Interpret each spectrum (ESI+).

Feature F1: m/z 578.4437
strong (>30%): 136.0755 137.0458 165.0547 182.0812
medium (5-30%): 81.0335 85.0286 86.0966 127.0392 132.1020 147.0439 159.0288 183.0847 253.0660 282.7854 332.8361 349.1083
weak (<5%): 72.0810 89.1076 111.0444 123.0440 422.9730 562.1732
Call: Small ions: 137.0458 C5H5N4O+, 132.1020 C6H14NO2+, 127.0392 C6H7O3+, 86.0966 C5H12N+, 85.0286 C4H5O2+, 81.0335 C5H5O+. tR 21 s.

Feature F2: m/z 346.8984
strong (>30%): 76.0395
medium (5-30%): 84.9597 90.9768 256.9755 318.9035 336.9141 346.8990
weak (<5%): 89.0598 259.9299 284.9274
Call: Likely inorganic or metal-containing ion. Estimated probability 0.65. tR 14 s.

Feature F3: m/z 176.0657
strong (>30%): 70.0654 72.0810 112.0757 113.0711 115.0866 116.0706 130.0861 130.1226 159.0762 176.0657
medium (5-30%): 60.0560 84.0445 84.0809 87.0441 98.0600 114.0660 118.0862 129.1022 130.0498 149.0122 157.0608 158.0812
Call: Small ions: 130.0498 C5H8NO3+, 114.0660 C4H8N3O+, 113.0711 C5H9N2O+, 98.0600 C5H8NO+. tR 19 s.

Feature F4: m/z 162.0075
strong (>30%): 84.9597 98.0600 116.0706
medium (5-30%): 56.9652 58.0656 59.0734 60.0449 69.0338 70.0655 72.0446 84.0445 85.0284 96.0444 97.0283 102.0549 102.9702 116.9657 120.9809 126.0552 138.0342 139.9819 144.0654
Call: Likely inorganic or metal-containing ion. This scan alone may not settle the call. Estimated probability 0.78. tR 14 s.

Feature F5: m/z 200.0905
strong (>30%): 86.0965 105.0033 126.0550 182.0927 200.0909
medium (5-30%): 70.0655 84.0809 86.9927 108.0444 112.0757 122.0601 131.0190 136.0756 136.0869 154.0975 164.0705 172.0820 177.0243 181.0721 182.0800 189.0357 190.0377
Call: The ion is C9H14NO4+. This scan alone may not settle the call. tR 19 s.

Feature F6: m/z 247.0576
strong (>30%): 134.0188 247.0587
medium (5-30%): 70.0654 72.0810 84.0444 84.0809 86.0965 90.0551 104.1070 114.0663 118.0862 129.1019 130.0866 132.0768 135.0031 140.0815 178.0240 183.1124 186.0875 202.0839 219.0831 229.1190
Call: Small ions: 140.0815 C6H10N3O+, 130.0866 C6H12NO2+, 118.0862 C5H12NO2+, 90.0551 C3H8NO2+, 86.0965 C5H12N+, 84.0809 C5H10N+, 84.0444 C4H6NO+, 72.0810 C4H10N+, 70.0654 C4H8N+. Often a marker: 84.0809 (lysine or pipecolate immonium), 70.0654 (proline immonium); isomers are possible. tR 18 s.

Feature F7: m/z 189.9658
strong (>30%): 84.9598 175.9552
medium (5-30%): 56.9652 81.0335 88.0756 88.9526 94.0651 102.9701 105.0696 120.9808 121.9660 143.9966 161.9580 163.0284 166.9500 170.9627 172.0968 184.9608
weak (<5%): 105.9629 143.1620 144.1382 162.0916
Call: Likely inorganic or metal-containing ion. Estimated probability 0.80. tR 14 s.

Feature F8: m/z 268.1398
strong (>30%): 137.0457 [C5H5N4O+]
medium (5-30%): 86.0965 [C5H12N+] 118.0862 [C5H12NO2+] 132.1019 [C6H14NO2+] 136.0618 [C5H6N5+] 152.0567 [C5H6N5O+]
weak (<5%): 72.0810
Call: Ion C11H18N5O3+, likely [M+H]+ of C11H17N5O3; structure open. Class: Carboxylic acids and derivatives. Estimated probability 0.90. tR 22 s.

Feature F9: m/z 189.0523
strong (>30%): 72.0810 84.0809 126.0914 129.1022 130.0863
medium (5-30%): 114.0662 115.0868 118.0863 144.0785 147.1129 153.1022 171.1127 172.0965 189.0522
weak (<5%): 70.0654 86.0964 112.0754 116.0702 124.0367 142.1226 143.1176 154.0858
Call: Small ions: 114.0662 C4H8N3O+, 84.0809 C5H10N+, 72.0810 C4H10N+. Often a marker: 84.0809 (lysine or pipecolate immonium); isomers are possible. tR 17 s.

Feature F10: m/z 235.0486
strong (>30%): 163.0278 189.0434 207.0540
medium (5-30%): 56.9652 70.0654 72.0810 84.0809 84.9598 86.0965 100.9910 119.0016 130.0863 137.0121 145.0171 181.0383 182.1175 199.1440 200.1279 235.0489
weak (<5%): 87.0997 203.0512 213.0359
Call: Likely metal adduct ion. Estimated probability 0.90. tR 22 s.

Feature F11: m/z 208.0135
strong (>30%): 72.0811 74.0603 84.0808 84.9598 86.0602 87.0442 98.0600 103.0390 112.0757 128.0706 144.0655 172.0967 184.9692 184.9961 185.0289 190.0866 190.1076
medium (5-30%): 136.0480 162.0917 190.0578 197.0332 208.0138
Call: Likely inorganic or metal-containing ion. This scan alone may not settle the call. Estimated probability 0.78. tR 19 s.

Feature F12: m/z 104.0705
strong (>30%): 61.0110 86.0965 87.0440 [C4H7O2+ loss of NH3]
medium (5-30%): 56.0499 [C3H6N+ loss of CH4O2] 56.9652 58.0656 [C3H8N+ loss of CH2O2] 60.0812 [C3H10N+ loss of CO2] 69.0338 [C4H5O+ loss of H2O + NH3] 69.0702 86.0601 [C4H8NO+ loss of H2O] 87.0997 104.0706 [C4H10NO2+ precursor]
weak (<5%): 62.0604
Call: Likely gamma-Aminobutyric acid, NCCCC(=O)O (C4H9NO2, [M+H]+). Class: Carboxylic acids and derivatives. Estimated probability 0.74. tR 20 s.
Chance of each structure for C4H9NO2 [M+H]+: gamma-Aminobutyric acid, NCCCC(=O)O: 0.74 | not listed: 0.26

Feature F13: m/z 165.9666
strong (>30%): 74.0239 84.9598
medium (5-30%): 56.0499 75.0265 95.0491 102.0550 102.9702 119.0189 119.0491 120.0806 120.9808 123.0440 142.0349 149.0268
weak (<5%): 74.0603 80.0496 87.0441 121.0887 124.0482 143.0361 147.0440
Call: Not annotated. tR 19 s.

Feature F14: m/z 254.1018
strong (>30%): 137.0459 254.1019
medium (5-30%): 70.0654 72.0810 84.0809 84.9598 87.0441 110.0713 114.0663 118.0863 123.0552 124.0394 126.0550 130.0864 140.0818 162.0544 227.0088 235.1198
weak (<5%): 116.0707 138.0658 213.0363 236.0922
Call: Tentative composition C12H16NO5+. This scan alone may not settle the call. tR 21 s.

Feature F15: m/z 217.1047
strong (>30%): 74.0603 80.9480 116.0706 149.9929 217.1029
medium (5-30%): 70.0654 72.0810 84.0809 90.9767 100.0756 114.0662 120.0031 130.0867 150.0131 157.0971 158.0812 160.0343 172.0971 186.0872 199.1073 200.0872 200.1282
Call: Likely inorganic or metal-containing ion. This scan alone may not settle the call. Estimated probability 0.78. tR 15 s.

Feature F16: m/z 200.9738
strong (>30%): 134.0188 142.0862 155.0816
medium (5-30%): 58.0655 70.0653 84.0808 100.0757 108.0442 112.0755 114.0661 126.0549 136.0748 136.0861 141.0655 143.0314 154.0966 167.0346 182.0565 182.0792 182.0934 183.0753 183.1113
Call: No annotation. tR 15 s.

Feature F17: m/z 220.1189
strong (>30%): 72.0810 [C4H10N+] 220.1192 [C10H14N5O+ precursor]
medium (5-30%): 74.0602 [C3H8NO+] 84.0809 [C5H10N+] 84.9598 86.0965 130.0862 148.0616 [C6H6N5+ loss of C4H8O] 160.0618 [C7H6N5+ loss of C3H8O] 191.0763 202.1081 [C10H12N5+ loss of H2O]
weak (<5%): 55.0547 [C4H7+] 70.0654 [C4H8N+] 73.0844 110.0600 [C6H8NO+] 118.0862 120.0655 147.0501 173.1282 186.1126 193.0035 211.0136
Call: [M+H]+ of C10H13N5O; a weak lead is Zeatin, CC(=CCNc1nc[nH]c2ncnc1-2)CO or something close to it. Estimated probability 0.67. tR 20 s.
Chance of each structure for C10H13N5O [M+H]+: Zeatin, CC(=CCNc1nc[nH]c2ncnc1-2)CO: 0.25 | not listed: 0.75

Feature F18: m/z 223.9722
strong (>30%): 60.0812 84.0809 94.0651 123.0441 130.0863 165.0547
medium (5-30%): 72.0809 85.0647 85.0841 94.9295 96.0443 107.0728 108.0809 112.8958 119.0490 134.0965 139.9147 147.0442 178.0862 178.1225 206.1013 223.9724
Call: No confident match or formula. tR 17 s.

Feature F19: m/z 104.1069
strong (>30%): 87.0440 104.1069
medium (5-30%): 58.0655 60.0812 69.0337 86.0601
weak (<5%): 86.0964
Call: The ion is C5H14NO+. tR 18 s.

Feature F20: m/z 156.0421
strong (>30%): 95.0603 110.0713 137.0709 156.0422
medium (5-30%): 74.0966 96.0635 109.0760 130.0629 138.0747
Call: Unassigned. tR 18 s.

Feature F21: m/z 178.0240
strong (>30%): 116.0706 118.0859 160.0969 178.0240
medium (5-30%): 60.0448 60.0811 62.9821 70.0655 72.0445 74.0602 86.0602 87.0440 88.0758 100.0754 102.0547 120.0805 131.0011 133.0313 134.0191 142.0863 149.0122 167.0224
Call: No confident match or formula. tR 18 s.

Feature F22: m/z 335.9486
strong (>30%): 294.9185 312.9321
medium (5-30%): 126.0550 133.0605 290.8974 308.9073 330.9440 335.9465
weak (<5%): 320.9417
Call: Likely inorganic or metal-containing ion. Estimated probability 0.80. tR 14 s.

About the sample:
Source: Homo sapiens
Acquired on: Q Exactive
Study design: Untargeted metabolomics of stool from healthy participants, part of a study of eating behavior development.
Extract: ethanol-water (9:1)
Clinical group: healthy
Material: stool
Method: C18 RP-UHPLC, Q Exactive, positive mode
Dataset: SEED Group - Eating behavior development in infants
